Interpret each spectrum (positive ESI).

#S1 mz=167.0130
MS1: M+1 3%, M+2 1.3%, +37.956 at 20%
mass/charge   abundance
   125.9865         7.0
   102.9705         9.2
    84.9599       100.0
Reads as inorganic or metal-containing ion. Eluted at 38 s. Energy setting: 30.

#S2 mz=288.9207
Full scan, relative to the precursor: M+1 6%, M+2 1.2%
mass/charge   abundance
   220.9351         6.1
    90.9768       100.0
Reads as inorganic or metal-containing ion. Eluted at 43 s. Energy setting: 30.

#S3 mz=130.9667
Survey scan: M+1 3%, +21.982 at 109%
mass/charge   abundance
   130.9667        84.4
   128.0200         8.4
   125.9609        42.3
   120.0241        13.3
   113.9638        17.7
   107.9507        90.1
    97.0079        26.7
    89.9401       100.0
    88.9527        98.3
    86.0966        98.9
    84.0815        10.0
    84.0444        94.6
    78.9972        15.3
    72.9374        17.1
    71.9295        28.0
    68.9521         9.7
Probably not a sample metabolite as such: iron adduct ion, FeC2H5NO2+. This scan alone may not settle the call. Eluted at 43 s. Energy setting: 30.

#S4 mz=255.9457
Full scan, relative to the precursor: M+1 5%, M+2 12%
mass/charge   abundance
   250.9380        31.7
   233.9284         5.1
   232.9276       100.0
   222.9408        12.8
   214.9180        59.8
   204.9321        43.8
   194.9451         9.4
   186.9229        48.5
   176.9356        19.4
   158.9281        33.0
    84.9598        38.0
Reads as inorganic or metal-containing ion. Eluted at 39 s. Energy setting: 30.

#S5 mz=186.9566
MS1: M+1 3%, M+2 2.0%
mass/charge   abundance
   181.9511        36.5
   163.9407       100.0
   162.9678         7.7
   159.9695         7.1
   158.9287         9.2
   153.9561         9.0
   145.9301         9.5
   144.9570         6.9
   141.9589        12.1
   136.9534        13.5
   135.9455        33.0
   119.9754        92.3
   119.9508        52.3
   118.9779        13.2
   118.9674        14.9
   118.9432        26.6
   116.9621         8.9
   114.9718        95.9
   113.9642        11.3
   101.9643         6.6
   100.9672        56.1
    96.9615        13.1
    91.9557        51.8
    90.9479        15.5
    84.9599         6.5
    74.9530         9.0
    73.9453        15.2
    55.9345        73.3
Reads as inorganic or metal-containing ion. Eluted at 42 s. Energy setting: 30.

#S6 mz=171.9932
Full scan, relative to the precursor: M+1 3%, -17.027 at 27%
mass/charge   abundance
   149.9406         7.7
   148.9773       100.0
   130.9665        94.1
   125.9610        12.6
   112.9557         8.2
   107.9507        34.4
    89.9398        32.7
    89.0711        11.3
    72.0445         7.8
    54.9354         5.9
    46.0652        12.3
Reads as inorganic or metal-containing ion. Eluted at 46 s. Energy setting: 30.

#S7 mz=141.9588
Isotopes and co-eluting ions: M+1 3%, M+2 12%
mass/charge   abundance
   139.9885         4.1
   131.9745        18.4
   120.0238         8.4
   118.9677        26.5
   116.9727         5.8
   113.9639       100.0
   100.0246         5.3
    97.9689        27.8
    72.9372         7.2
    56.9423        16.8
Reads as inorganic or metal-containing ion. Eluted at 42 s. Energy setting: 30.

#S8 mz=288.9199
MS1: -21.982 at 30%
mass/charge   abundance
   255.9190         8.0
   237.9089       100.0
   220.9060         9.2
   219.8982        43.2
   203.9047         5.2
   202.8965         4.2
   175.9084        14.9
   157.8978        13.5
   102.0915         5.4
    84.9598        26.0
Reads as inorganic or metal-containing ion. Eluted at 41 s. Energy setting: 30.

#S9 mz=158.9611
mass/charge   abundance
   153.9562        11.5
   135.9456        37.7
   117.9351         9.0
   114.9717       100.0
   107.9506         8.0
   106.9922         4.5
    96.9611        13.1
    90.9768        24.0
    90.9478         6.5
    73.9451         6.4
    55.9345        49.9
Reads as inorganic or metal-containing ion. The spectrum may be mixed. Eluted at 45 s. Energy setting: 30.

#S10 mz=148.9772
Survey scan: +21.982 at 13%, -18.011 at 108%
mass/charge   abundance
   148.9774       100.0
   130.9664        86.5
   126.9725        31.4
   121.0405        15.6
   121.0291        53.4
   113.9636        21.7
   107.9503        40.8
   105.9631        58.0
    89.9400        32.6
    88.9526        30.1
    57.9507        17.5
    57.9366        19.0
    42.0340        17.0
Reads as inorganic or metal-containing ion. Eluted at 42 s. Energy setting: 30.

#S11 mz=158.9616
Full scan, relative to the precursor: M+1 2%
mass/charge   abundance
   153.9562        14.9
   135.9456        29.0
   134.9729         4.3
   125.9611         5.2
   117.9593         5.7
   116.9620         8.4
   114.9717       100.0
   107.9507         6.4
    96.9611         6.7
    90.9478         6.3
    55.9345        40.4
Reads as inorganic or metal-containing ion. Eluted at 40 s. Energy setting: 30.

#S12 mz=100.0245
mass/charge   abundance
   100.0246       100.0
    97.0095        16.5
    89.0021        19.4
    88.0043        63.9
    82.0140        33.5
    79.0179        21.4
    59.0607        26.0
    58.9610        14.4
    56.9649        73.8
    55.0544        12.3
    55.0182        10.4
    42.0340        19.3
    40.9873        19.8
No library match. No confident formula. Losses from the precursor: H2O to 82.0140. The spectrum may be mixed. Eluted at 42 s. Energy setting: 30.

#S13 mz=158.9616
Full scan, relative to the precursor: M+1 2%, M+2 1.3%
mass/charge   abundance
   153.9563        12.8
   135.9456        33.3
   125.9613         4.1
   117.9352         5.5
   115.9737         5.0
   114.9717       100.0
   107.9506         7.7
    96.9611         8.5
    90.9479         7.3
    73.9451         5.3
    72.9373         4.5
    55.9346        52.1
Reads as inorganic or metal-containing ion. Eluted at 42 s. Energy setting: 30.

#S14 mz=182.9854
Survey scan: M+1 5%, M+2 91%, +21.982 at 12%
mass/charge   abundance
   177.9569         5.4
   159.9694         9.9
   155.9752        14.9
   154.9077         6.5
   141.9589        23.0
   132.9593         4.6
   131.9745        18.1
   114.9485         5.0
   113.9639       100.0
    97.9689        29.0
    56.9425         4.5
Reads as inorganic or metal-containing ion. Eluted at 41 s. Energy setting: 30.

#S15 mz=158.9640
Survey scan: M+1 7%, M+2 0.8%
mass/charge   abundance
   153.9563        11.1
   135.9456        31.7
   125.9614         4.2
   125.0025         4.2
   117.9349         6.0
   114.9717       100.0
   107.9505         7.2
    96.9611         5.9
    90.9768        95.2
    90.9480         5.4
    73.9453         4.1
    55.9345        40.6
Reads as inorganic or metal-containing ion. Eluted at 44 s. Energy setting: 30.

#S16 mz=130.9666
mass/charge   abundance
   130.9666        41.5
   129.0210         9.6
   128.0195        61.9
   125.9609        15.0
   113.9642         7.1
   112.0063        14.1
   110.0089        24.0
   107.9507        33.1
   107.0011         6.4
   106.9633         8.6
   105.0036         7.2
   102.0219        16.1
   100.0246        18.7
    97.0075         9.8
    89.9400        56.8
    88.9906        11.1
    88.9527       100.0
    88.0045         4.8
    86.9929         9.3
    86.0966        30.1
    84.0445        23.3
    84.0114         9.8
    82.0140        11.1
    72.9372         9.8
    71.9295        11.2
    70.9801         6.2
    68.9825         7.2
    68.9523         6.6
Probably not a sample metabolite as such: iron adduct ion, FeC2H5NO2+. Eluted at 38 s. Energy setting: 30.

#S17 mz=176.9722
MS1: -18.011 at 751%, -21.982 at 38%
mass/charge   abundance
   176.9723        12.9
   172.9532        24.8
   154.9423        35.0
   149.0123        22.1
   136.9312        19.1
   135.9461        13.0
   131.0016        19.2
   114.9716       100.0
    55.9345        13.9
Reads as inorganic or metal-containing ion. Eluted at 42 s. Energy setting: 30.

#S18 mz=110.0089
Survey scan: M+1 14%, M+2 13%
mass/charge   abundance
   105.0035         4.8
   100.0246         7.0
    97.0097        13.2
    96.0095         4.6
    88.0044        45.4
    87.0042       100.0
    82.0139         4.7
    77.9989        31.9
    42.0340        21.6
Probably not a sample metabolite as such: magnesium adduct ion, MgC3H4NO2+. Eluted at 42 s. Energy setting: 30.

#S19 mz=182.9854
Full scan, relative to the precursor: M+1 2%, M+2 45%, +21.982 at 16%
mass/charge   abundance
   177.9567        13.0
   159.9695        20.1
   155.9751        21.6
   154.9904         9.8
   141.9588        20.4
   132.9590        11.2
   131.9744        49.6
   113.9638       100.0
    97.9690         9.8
Reads as inorganic or metal-containing ion. Eluted at 46 s. Energy setting: 30.

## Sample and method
Instrument: Thermo Orbitrap Exploris 120
Study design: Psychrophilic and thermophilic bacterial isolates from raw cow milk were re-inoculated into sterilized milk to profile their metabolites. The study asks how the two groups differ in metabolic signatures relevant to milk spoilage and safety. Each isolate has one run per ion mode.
Sample metadata: treatment: psychrophilic isolate inoculated, 6.5 C for 10 days; method: positive ion mode; group: psychrophile; strain: isolate D73; material: sterilized milk culture
Dataset: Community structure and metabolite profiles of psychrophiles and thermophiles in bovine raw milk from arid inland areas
